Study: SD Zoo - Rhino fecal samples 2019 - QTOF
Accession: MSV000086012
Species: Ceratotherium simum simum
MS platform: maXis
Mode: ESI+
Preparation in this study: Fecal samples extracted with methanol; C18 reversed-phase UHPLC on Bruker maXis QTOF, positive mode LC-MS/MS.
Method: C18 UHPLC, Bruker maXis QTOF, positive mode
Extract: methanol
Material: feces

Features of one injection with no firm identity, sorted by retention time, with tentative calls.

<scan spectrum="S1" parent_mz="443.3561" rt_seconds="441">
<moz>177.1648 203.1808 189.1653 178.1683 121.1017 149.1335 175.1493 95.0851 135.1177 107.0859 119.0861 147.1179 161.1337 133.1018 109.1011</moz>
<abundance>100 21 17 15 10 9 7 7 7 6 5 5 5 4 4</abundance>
<ann>"C13H21+" "C15H23+" "C14H21+" "" "C9H13+" "C11H17+" "C13H19+" "C7H11+" "C10H15+" "C8H11+" "C9H11+" "C11H15+" "C12H17+" "C10H13+" "C8H13+"</ann>
</scan>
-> C29H47O3+; most likely C29H46O3 as [M+H]+. No structure assigned. Likely class: Prenol lipids.

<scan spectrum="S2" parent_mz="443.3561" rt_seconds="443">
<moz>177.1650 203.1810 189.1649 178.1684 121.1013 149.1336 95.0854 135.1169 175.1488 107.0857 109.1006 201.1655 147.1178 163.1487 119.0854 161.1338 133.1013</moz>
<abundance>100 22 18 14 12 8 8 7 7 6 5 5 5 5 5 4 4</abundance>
<ann>"C13H21+" "C15H23+" "C14H21+" "" "C9H13+" "C11H17+" "C7H11+" "C10H15+" "C13H19+" "C8H11+" "C8H13+" "" "C11H15+" "C12H19+" "C9H11+" "C12H17+" "C10H13+"</ann>
</scan>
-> C29H47O3+; most likely C29H46O3 as [M+H]+. No structure assigned. Likely class: Prenol lipids.

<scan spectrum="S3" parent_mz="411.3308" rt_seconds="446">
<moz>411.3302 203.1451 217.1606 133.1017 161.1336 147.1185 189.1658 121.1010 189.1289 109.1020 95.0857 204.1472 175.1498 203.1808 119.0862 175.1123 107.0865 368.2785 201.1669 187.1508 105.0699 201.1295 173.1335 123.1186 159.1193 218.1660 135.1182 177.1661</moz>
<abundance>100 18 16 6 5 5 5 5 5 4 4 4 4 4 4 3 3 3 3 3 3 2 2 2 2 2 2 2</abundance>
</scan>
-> By mass alone: 135.1182 C10H15+, 109.1020 C8H13+, 107.0865 C8H11+, 95.0857 C7H11+. No confident formula. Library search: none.

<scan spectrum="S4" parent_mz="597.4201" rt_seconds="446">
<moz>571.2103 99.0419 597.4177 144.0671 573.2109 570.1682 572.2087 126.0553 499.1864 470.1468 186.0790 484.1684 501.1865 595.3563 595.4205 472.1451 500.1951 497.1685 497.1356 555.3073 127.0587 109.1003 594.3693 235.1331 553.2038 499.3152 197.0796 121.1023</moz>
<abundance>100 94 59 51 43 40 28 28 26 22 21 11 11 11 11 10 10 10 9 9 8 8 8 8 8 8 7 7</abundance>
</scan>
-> By mass alone: 121.1023 C9H13+. No confident formula. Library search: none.

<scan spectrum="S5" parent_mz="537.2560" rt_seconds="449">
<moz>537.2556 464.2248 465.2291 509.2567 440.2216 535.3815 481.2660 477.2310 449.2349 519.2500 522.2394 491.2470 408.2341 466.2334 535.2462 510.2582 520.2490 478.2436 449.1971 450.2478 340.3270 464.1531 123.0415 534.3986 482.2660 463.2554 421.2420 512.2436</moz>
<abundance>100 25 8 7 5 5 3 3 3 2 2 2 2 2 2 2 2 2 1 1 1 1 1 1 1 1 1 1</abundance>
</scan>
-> Precursor loses CO to 509.2567, C2H4O2 to 477.2310. Candidate ion formulas, none certain: C30H37N2O7+ (87% of fragment height). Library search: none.

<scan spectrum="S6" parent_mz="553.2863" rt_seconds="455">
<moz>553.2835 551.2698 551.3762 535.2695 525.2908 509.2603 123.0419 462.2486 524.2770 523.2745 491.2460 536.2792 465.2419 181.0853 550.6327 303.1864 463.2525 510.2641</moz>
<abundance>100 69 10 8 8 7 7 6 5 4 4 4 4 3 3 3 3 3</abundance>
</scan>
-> Precursor loses CO to 525.2908. Candidate ion formulas, none certain: C25H45O13+ (80% of fragment height). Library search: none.

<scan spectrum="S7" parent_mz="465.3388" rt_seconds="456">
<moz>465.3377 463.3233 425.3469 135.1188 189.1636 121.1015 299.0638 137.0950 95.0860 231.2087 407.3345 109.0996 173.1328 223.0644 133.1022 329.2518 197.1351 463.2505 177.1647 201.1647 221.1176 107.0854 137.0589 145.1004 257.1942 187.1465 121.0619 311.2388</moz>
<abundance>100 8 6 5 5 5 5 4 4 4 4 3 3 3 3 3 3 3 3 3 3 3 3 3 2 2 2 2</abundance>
<ann>"precursor" "" "" "" "C14H21+" "C9H13+" "" "C9H13O+" "C7H11+" "C17H27+" "C26H47OS+" "C8H13+" "C13H17+" "" "" "C19H37O2S+" "C12H21S+" "" "C13H21+" "" "" "C8H11+" "C8H9O2+" "C11H13+" "C15H29OS+" "C14H19+" "" "C19H35OS+"</ann>
</scan>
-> Best ion formula, uncertain: C28H49O3S+. A better scan would help confirm this.
Ranked candidates for C28H48O3S [M+H]+: CC(C)CCCC(C)C1CCC2C3CC=C4CC(OS(C)(=O)=O)CCC4(C)C3CCC12C: 0.24 | CC(CCCC(C)C1CCC2C3CC=C4CC(O)CCC4(C)C3CCC12C)CS(C)(=O)=O: 0.03 | other: 0.73

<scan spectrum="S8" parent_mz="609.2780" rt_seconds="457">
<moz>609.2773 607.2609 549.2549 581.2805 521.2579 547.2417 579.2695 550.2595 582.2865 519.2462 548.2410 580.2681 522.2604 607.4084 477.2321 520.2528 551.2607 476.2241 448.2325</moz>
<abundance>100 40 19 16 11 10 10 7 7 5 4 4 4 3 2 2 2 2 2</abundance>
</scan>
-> Precursor loses CO to 581.2805, CH2O to 579.2695, C2H4O2 to 549.2549. Candidate ion formulas, none certain: C33H41N2O9+ (91% of fragment height). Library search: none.

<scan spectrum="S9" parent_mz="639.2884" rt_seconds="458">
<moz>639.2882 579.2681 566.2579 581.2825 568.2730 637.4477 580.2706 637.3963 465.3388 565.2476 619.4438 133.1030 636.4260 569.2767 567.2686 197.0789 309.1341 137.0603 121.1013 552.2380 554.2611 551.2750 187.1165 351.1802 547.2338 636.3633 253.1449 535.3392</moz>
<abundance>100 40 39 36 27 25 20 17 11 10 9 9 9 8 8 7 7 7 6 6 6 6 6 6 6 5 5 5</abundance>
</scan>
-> Precursor loses C2H4O2 to 579.2681. By mass alone: 121.1013 C9H13+. No confident formula. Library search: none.

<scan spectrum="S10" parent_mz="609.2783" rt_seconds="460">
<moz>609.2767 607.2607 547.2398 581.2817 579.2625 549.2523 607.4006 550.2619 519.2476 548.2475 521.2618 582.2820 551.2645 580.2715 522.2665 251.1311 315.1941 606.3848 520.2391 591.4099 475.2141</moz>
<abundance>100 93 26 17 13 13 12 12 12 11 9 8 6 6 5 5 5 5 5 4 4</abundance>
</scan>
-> Precursor loses CO to 581.2817, CH2O to 579.2625, C2H4O2 to 549.2523. No confident formula. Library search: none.

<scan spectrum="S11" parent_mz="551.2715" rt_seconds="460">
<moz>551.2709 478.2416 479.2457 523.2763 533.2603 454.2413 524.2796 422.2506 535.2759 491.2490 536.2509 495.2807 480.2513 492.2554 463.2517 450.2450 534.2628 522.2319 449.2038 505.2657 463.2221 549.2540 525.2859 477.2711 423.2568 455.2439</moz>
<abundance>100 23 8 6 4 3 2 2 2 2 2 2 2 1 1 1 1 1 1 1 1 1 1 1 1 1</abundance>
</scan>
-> Precursor loses H2O to 533.2603, CO to 523.2763. Candidate ion formulas, none certain: C25H43O13+ (92% of fragment height); C26H39N4O9+ (95% of fragment height); C31H39N2O7+ (92% of fragment height). Top candidate: [M+H]+ of C25H42O13. Under C25H43O13+: peaks explained: 533.2603 C25H41O12+, 523.2763 C24H43O12+, 505.2657 C24H41O11+, 495.2807 C23H43O11+, 491.2490 C23H39O11+, 477.2711 C23H41O10+, 463.2517 C22H39O10+, 449.2038 C20H33O11+. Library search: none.

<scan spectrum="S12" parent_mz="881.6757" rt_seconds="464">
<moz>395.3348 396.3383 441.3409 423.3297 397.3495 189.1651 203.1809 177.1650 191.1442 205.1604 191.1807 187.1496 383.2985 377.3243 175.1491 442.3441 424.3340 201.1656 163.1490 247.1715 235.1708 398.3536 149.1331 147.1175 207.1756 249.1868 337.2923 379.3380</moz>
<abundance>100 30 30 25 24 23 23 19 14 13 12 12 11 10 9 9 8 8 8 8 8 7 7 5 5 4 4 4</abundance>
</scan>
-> By mass alone: 163.1490 C12H19+, 149.1331 C11H17+. No confident formula. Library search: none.

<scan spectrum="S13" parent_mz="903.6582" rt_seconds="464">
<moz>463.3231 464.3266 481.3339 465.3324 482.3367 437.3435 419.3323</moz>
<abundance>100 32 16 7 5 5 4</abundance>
<ann>"C31H43O3+" "" "C31H45O4+" "" "" "C30H45O2+" ""</ann>
</scan>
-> Best ion formula, uncertain: C58H88NaO6+.

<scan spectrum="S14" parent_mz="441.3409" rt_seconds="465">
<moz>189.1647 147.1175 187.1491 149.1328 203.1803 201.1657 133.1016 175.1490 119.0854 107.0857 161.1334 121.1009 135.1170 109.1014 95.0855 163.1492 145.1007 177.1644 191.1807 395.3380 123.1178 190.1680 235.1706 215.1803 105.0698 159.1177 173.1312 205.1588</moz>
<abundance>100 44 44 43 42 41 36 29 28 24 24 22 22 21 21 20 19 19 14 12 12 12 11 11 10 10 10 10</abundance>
<ann>"C14H21+" "C11H15+" "C14H19+" "C11H17+" "C15H23+" "" "C10H13+" "C13H19+" "C9H11+" "C8H11+" "C12H17+" "C9H13+" "C10H15+" "C8H13+" "C7H11+" "C12H19+" "C11H13+" "C13H21+" "C14H23+" "" "C9H15+" "" "C15H23O2+" "C16H23+" "C8H9+" "C12H15+" "C13H17+" "C14H21O+"</ann>
</scan>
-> Best ion formula, uncertain: C29H45O3+. A better scan would help confirm this.

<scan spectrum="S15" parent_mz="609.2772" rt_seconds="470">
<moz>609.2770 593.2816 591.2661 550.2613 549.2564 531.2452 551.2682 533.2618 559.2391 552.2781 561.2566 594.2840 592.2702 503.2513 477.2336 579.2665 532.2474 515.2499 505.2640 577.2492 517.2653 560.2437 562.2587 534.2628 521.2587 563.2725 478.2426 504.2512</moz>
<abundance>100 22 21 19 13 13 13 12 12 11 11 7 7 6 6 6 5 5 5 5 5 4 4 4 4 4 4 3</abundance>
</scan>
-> Precursor loses H2O to 591.2661, CH2O to 579.2665, C2H4O2 to 549.2564, C5H8O4 to 477.2336. Candidate ion formulas, none certain: C27H45O15+ (96% of fragment height); C33H41N2O9+ (96% of fragment height). Top candidate: [M+H]+ of C27H44O15. Under C27H45O15+: fragments: 591.2661 C27H43O14+, 579.2665 C26H43O14+, 577.2492 C26H41O14+, 563.2725 C26H43O13+, 561.2566 C26H41O13+, 559.2391 C26H39O13+, 551.2682 C25H43O13+, 549.2564 C25H41O13+, 533.2618 C25H41O12+, 531.2452 C25H39O12+, 521.2587 C24H41O12+, 517.2653 C25H41O11+, 515.2499 C25H39O11+, 505.2640 C24H41O11+, 503.2513 C24H39O11+, 477.2336 C22H37O11+. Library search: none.
